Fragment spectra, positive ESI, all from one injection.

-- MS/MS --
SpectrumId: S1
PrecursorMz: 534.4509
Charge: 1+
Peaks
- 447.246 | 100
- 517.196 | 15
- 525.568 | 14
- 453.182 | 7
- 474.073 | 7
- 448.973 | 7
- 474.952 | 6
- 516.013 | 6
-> Best ion formula, uncertain: C33H60NO4+. This scan alone may not settle the call. Much of the strong signal is not assigned to this ion. tR 912 s.

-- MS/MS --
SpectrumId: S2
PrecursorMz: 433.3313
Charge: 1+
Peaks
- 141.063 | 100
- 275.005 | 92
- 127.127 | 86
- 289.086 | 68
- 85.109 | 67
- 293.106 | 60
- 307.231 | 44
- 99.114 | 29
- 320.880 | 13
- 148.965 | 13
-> Best ion formula, uncertain: C27H45O4+. This scan alone may not settle the call. Much of the strong signal is not assigned to this ion. tR 830 s.

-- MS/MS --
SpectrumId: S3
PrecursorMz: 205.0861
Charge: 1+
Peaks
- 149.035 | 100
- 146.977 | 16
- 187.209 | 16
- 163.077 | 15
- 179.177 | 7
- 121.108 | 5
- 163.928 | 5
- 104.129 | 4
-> Best ion formula, uncertain: C12H13O3+. This scan alone may not settle the call. Much of the strong signal is not assigned to this ion. tR 805 s.

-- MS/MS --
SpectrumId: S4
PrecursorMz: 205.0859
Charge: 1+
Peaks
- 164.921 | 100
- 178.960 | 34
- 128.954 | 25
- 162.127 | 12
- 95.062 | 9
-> Reads as inorganic or metal-containing ion. This scan alone may not settle the call. tR 857 s.

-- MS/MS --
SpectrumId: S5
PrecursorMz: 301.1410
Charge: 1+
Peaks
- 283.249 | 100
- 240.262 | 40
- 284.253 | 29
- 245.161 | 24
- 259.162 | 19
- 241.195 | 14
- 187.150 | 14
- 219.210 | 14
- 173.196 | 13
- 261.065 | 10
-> Best ion formula, uncertain: C16H22NaO4+. This scan alone may not settle the call. Much of the strong signal is not assigned to this ion. tR 837 s.

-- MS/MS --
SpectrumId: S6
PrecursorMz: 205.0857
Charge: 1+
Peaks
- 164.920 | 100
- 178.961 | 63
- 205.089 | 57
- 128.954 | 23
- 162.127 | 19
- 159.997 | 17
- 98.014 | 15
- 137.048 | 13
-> Best ion formula, uncertain: C12H13O3+. This scan alone may not settle the call. tR 922 s.

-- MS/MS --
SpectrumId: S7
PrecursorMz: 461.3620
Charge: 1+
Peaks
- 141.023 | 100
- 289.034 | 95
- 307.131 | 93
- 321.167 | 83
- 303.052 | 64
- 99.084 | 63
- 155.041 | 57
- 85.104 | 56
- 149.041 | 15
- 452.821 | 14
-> Best ion formula, uncertain: C29H49O4+. This scan alone may not settle the call. Much of the strong signal is not assigned to this ion. tR 942 s.

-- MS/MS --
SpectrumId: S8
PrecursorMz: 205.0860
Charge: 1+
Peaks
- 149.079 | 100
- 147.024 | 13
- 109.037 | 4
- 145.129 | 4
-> Best ion formula, uncertain: C12H13O3+. This scan alone may not settle the call. Much of the strong signal is not assigned to this ion. tR 870 s.

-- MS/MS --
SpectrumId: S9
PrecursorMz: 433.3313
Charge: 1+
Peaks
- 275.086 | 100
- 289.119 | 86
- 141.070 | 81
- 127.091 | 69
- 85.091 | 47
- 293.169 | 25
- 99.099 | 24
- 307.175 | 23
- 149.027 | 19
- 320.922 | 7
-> Best ion formula, uncertain: C27H45O4+. This scan alone may not settle the call. Much of the strong signal is not assigned to this ion. tR 868 s.

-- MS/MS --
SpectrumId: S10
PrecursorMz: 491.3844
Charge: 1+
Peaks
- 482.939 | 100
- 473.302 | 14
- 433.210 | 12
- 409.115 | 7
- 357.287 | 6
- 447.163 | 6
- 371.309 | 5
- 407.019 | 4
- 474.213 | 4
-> Best ion formula, uncertain: C29H51N2O4+. This scan alone may not settle the call. Much of the strong signal is not assigned to this ion. tR 844 s.

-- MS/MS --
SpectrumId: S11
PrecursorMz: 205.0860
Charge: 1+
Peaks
- 149.024 | 100 <C8H5O3+>
- 187.166 | 22
- 163.101 | 15
- 145.107 | 7
- 177.214 | 5
- 161.178 | 5
- 162.199 | 5
-> Best ion formula, uncertain: C12H13O3+. tR 818 s.

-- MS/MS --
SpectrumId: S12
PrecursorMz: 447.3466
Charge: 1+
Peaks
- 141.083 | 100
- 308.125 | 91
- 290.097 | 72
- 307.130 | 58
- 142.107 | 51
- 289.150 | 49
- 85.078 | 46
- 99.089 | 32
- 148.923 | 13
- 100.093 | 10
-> Best ion formula, uncertain: C28H47O4+. This scan alone may not settle the call. Much of the strong signal is not assigned to this ion. tR 874 s.

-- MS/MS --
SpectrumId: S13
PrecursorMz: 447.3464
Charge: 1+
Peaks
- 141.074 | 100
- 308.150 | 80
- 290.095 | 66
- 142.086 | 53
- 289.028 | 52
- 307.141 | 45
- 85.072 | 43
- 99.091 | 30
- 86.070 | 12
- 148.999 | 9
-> Best ion formula, uncertain: C28H47O4+. This scan alone may not settle the call. Much of the strong signal is not assigned to this ion. tR 885 s.

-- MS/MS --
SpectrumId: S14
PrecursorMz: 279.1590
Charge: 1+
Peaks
- 149.023 | 100 <C8H5O3+>
- 262.181 | 6
-> Ion C16H23O4+, likely [M+H]+ of C16H22O4; structure open. Likely class: Benzene and substituted derivatives. tR 877 s.
Structure candidates for C16H22O4 [M+H]+, most likely first: Dibutyl phthalate, CCCCOC(=O)c1ccccc1C(=O)OCCCC, p=0.30 | Diisobutyl phthalate, CC(C)COC(=O)c1ccccc1C(=O)OCC(C)C, p=0.11 | MEHP, CCCCC(CC)COC(=O)c1ccccc1C(=O)O, p=0.07 | Octyl hydrogen phthalate, CCCCCCCCOC(=O)c1ccccc1C(=O)O, p=0.05 | not listed, p=0.47

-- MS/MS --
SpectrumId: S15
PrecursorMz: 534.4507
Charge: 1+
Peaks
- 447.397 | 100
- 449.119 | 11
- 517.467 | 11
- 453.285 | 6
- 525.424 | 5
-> Best ion formula, uncertain: C33H60NO4+. This scan alone may not settle the call. tR 922 s.

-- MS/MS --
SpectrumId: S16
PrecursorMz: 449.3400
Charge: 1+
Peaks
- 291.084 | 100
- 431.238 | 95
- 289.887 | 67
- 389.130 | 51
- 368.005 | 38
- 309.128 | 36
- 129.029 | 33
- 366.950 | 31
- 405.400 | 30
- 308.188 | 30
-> Best ion formula, uncertain: C26H45N2O4+. This scan alone may not settle the call. Much of the strong signal is not assigned to this ion. tR 811 s.

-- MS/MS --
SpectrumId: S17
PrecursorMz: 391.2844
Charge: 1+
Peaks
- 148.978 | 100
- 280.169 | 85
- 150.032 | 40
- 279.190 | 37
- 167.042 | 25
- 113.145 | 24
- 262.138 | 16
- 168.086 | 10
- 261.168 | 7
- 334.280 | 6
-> Best ion formula, uncertain: C24H39O4+. This scan alone may not settle the call. Much of the strong signal is not assigned to this ion. tR 839 s.

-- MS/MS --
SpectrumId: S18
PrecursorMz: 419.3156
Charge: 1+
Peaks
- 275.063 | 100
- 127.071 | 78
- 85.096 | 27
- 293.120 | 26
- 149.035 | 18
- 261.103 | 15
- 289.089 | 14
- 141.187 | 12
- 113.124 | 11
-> Ion formula C26H43O4+; adduct and structure open. This scan alone may not settle the call. Much of the strong signal is not assigned to this ion. tR 810 s.

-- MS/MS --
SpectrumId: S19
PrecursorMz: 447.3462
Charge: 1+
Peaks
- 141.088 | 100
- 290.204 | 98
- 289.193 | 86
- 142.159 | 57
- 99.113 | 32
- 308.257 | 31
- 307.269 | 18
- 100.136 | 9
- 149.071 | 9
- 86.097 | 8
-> Best ion formula, uncertain: C28H47O4+. This scan alone may not settle the call. Much of the strong signal is not assigned to this ion. tR 936 s.

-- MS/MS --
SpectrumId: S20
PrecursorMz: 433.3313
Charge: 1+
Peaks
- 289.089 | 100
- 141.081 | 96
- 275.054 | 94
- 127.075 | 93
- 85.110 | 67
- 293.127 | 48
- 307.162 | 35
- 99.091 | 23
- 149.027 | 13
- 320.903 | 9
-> Best ion formula, uncertain: C27H45O4+. This scan alone may not settle the call. Much of the strong signal is not assigned to this ion. tR 843 s.

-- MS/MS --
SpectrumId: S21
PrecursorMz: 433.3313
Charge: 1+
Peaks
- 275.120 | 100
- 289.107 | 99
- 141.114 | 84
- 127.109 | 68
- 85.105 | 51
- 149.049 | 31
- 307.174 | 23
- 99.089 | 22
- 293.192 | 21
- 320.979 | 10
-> Best ion formula, uncertain: C27H45O4+. This scan alone may not settle the call. Much of the strong signal is not assigned to this ion. tR 880 s.

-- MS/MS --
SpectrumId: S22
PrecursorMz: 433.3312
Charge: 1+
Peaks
- 149.023 | 100 <C8H5O3+>
- 98.984 | 69
- 210.951 | 15
- 208.954 | 10
- 128.954 | 8
- 268.893 | 5
-> Best ion formula, uncertain: C27H45O4+. tR 818 s.
Structure candidates for C27H44O4 [M+H]+, most likely first: 2-O-decyl 1-O-nonyl benzene-1,2-dicarboxylate, CCCCCCCCCCOC(=O)c1ccccc1C(=O)OCCCCCCCCC, p=0.16 | not listed, p=0.84

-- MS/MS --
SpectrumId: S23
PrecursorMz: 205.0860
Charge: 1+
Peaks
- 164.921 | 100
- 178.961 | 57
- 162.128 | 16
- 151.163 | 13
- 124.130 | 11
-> Reads as inorganic or metal-containing ion. This scan alone may not settle the call. tR 880 s.

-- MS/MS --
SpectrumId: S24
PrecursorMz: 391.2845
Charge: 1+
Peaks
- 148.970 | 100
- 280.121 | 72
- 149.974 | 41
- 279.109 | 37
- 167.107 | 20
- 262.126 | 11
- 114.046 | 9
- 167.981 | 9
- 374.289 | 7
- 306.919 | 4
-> Best ion formula, uncertain: C24H39O4+. This scan alone may not settle the call. Much of the strong signal is not assigned to this ion. tR 806 s.

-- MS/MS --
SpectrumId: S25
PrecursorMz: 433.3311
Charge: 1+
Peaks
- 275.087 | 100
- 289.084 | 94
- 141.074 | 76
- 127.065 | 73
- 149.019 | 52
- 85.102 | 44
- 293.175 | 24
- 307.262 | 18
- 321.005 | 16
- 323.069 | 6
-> Best ion formula, uncertain: C27H45O4+. This scan alone may not settle the call. Much of the strong signal is not assigned to this ion. tR 902 s.

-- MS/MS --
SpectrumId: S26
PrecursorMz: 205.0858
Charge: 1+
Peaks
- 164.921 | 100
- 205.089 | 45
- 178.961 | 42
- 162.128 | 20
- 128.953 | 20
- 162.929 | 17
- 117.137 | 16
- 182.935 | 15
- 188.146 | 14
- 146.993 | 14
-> Reads as inorganic or metal-containing ion. tR 902 s.

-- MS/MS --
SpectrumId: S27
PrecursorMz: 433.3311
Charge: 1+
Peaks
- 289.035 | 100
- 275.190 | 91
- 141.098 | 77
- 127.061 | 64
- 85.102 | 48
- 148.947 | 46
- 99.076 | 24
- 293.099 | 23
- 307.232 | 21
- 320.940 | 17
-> Best ion formula, uncertain: C27H45O4+. This scan alone may not settle the call. Much of the strong signal is not assigned to this ion. tR 913 s.

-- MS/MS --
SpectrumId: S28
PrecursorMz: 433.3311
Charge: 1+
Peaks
- 149.023 | 100 <C8H5O3+>
- 98.984 | 48
- 210.950 | 11
- 351.155 | 11
- 208.954 | 9
- 128.954 | 5
-> Best ion formula, uncertain: C27H45O4+. tR 912 s.
Structure candidates for C27H44O4 [M+H]+, most likely first: 2-O-decyl 1-O-nonyl benzene-1,2-dicarboxylate, CCCCCCCCCCOC(=O)c1ccccc1C(=O)OCCCCCCCCC, p=0.16 | not listed, p=0.84

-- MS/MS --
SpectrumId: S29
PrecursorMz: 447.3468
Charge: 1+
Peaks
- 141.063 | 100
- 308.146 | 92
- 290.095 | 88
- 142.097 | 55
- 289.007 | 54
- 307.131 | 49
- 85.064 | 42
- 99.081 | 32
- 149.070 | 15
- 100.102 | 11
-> Best ion formula, uncertain: C28H47O4+. Much of the strong signal is not assigned to this ion. tR 862 s.

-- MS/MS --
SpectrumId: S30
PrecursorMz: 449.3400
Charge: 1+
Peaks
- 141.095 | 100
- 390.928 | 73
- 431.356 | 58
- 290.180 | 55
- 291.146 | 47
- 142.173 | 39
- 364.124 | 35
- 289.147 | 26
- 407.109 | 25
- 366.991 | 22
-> Best ion formula, uncertain: C26H45N2O4+. This scan alone may not settle the call. Much of the strong signal is not assigned to this ion. tR 800 s.

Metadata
Instrument: LTQ Velos ETD
Method: LC-MS/MS lipidomics, positive mode
Run type: blank
Study: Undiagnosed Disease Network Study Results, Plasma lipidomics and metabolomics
